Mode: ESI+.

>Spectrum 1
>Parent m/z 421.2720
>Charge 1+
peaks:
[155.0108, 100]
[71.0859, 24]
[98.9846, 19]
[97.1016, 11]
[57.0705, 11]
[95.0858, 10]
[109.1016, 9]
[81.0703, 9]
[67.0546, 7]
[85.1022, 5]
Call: Best ion formula, uncertain: C21H42O6P+. Retention 553 s.
Peak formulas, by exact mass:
155.0108: C3H8O5P+
109.1016: C8H13+
98.9846: H4O4P+
97.1016: C7H13+
95.0858: C7H11+
85.1022: C6H13+
81.0703: C6H9+
71.0859: C5H11+
67.0546: C5H7+
57.0705: C4H9+
Ranked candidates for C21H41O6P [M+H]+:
CPA(18:0/0:0), CCCCCCCCCCCCCCCCCC(=O)OCC1COP(=O)(O)O1 (0.41)
something else (0.59)

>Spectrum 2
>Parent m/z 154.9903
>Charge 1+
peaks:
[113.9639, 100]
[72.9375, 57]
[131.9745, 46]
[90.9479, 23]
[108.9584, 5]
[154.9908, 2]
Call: Reads as inorganic or metal-containing ion. Retention 553 s.

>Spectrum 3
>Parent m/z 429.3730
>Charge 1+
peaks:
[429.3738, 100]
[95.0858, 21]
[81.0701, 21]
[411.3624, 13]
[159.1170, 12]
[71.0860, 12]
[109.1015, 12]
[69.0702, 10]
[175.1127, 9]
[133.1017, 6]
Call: [M+H]+ of C29H48O2; a weak lead is CCC(CCC(C)C1CCC2C3C(=O)C=C4CC(O)CCC4(C)C3CCC12C)C(C)C or something close to it. Class: Steroids and steroid derivatives. Retention 553 s.
Peak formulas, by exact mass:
429.3738: precursor
411.3624: C29H47O+
175.1127: C12H15O+
159.1170: C12H15+
133.1017: C10H13+
109.1015: C8H13+
95.0858: C7H11+
81.0701: C6H9+
71.0860: C5H11+
69.0702: C5H9+
Ranked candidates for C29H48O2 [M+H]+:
CCC(CCC(C)C1CCC2C3C(=O)C=C4CC(O)CCC4(C)C3CCC12C)C(C)C (0.27)
Stigmastane-3,6-dione, CCC(CCC(C)C1CCC2C3CC(=O)C4CC(=O)CCC4(C)C3CCC12C)C(C)C (0.08)
CCC(CCC(C)C1CCC2C3C(C=O)=C4CC(O)CCC4(C)C3CCC12C)C(C)C (0.04)
CCC(CCC(C)C1CCC2C3C(=O)C(=O)C4CCCCC4(C)C3CCC12C)C(C)C (0.03)
something else (0.58)

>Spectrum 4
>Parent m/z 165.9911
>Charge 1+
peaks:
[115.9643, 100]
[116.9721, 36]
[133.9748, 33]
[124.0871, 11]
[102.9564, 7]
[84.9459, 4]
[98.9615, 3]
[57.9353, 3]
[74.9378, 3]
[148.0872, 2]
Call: Reads as inorganic or metal-containing ion. Retention 554 s.

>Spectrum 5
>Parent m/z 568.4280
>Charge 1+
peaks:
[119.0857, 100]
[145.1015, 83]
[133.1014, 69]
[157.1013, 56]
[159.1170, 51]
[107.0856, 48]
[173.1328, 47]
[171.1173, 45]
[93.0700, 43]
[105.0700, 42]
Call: Low-mass fragments fit 173.1328 C13H17+, 171.1173 C13H15+, 159.1170 C12H15+, 157.1013 C12H13+, 145.1015 C11H13+, 133.1014 C10H13+, 119.0857 C9H11+, 107.0856 C8H11+, 105.0700 C8H9+, 93.0700 C7H9+. Candidate ion formulas, none certain: C36H59NO2P+ 0.16. Retention 555 s.

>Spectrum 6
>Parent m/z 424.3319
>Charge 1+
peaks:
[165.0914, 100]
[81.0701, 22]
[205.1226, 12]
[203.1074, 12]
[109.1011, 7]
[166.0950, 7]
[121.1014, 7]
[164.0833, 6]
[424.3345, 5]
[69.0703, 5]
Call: Low-mass fragments fit 121.1014 C9H13+, 109.1011 C8H13+, 81.0701 C6H9+, 69.0703 C5H9+. Retention 559 s.

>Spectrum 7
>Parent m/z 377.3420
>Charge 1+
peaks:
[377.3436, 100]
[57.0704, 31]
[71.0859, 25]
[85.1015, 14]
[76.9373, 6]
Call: Likely formula C25H44O2 ([M+H]+, ion C25H45O2+). Retention 560 s.
Peak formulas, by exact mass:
377.3436: precursor
85.1015: C6H13+
71.0859: C5H11+
57.0704: C4H9+
Ranked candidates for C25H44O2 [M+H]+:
5-Nonadecylresorcinol, CCCCCCCCCCCCCCCCCCCc1cc(O)cc(O)c1 (0.26)
CC(C)(C)CCCCCCc1c(CCCCCC(C)(C)C)ccc(O)c1O (0.04)
4-nonadecoxyphenol, CCCCCCCCCCCCCCCCCCCOc1ccc(O)cc1 (0.04)
CC(C)(C)CCCCCCc1cc(O)c(O)cc1CCCCCC(C)(C)C (0.03)
something else (0.63)

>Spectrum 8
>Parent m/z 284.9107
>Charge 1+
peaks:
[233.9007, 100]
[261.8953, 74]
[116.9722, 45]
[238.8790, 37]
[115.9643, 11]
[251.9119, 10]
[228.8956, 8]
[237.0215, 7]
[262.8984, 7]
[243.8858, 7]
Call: Reads as inorganic or metal-containing ion. Retention 623 s.

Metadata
Organism: Mus musculus
MS platform: Q Exactive
Extract: methanol-water (1:1)
Method: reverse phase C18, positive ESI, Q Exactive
Dataset: ABX 3D Mouse Plates 1-16
Tags: 3DMouse
MassIVE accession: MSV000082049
